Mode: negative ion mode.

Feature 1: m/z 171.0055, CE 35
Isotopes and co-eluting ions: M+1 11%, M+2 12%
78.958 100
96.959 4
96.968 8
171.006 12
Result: C3H8O6P-; most likely C3H9O6P as [M-H]-. No structure assigned. Eluted at 505 s.

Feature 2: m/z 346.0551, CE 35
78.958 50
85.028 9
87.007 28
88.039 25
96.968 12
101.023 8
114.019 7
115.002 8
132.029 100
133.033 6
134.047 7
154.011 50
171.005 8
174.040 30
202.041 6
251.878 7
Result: Ion formula C10H13N5O7P-; adduct and structure open. Likely class: Purine nucleotides. This scan alone may not settle the call. (p = 0.95) The spectrum may be mixed. Eluted at 505 s.

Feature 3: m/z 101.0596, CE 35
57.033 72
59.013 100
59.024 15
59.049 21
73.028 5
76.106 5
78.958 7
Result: Losses from the precursor: C3H6 to 59.013. The spectrum may be mixed. Eluted at 502 s.

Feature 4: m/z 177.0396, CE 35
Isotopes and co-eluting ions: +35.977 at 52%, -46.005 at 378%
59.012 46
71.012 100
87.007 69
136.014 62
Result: Ion formula C6H9O6-; adduct and structure open. Much of the strong signal is not assigned to this ion. Eluted at 495 s.

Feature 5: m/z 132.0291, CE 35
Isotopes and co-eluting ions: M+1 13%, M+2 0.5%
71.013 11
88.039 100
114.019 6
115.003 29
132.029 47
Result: Losses from the precursor: NH3 to 115.003, CO2 to 88.039. Eluted at 486 s.

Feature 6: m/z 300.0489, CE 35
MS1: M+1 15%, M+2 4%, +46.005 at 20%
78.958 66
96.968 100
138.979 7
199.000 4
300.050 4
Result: Tentative composition C8H15NO9P-. This scan alone may not settle the call. Eluted at 508 s.

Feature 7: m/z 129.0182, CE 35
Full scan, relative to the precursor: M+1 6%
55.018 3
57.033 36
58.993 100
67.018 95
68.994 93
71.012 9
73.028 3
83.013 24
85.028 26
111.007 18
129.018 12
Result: Losses from the precursor: H2O to 111.007, CO2 to 85.028, CH2O2 to 83.013. Eluted at 502 s.

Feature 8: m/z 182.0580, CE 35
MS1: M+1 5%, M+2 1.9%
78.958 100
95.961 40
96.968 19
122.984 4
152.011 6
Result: Likely inorganic or metal-containing ion. (p = 0.80). Eluted at 489 s.

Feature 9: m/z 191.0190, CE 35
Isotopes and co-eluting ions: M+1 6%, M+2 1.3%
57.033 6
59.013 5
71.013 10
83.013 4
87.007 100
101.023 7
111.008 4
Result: C6H7O7-; most likely C6H8O7 as [M-H]-. No structure assigned. Eluted at 508 s.

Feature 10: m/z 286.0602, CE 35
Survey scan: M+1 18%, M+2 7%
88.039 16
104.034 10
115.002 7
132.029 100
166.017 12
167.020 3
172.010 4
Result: Tentative composition C8H16NO8S-. This scan alone may not settle the call. Eluted at 496 s.

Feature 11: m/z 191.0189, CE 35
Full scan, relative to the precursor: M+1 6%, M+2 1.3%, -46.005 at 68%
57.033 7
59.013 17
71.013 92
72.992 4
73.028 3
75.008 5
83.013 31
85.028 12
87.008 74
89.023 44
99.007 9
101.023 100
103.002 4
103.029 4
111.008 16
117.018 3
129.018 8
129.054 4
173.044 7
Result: Ion formula C6H7O7-; adduct and structure open. Eluted at 483 s.

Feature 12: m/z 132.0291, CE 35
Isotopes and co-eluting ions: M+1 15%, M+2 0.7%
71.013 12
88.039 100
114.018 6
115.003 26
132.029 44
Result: Losses from the precursor: NH3 to 115.003, CO2 to 88.039. Eluted at 511 s.

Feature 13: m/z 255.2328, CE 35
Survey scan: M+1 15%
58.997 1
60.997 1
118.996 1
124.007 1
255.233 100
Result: Tentative composition C16H31O2-. Eluted at 481 s.

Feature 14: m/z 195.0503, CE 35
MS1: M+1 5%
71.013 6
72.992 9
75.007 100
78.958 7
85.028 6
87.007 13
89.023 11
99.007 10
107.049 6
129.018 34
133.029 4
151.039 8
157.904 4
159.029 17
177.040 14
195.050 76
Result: Losses from the precursor: H2O to 177.040, 2 H2O to 159.029. Ion formula C6H11O7-; adduct and structure open. This scan alone may not settle the call. Eluted at 492 s.

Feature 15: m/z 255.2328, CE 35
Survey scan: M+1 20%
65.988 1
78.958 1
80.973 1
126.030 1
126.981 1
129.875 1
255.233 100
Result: Tentative composition C16H31O2-. Eluted at 505 s.

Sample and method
Sample origin: Mus musculus
Mass spectrometer: Thermo Q Exactive Orbitrap
Study design: Atlas of mouse fetal tissue metabolism from mid to late gestation in normal and diabetic (Akita) pregnancy, using 13C-glucose infusion of dams. Fetal brain and heart and maternal serum were compared across embryonic days and maternal genotype.
This injection: genotype: Akita diabetic dam; material: fetal heart; time: embryonic day 10; health: diabetic pregnancy (hyperglycemic); treatment: 13C-glucose infusion of dam for 3 hours
Title: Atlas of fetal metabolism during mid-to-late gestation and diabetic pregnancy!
